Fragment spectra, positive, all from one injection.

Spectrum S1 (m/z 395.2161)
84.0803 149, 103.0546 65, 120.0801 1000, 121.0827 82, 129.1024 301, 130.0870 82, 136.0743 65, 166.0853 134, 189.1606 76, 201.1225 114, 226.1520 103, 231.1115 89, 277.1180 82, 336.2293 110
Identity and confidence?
Small ions: 129.1024 C6H13N2O+, 120.0801 C8H10N+, 84.0803 C5H10N+. Tentative formulas, best first: C19H28N6NaO2+ (score 0.25, explains 86%). Elutes at 3.3 min.

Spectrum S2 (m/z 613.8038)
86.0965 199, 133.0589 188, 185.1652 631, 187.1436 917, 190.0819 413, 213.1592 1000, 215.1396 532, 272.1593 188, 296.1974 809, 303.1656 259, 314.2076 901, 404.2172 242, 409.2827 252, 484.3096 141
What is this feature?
Small ions: 86.0965 C5H12N+. Elutes at 3.3 min.

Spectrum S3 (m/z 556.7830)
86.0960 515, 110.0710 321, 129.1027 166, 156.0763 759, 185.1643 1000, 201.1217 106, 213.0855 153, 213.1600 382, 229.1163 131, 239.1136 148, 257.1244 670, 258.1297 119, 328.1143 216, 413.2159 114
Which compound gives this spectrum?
Small ions: 156.0763 C6H10N3O2+, 110.0710 C5H8N3+, 86.0960 C5H12N+. Elutes at 3.4 min.

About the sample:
Source given for the study: food metagenome
Mass spectrometer: maXis
Sample: strain: Kroger brand; method: C18 RP-UHPLC, positive ESI, maXis Impact; extract: ethanol-water (19:1); material: ground meat
Dataset: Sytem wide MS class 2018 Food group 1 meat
Tags: meat, food, GFOP
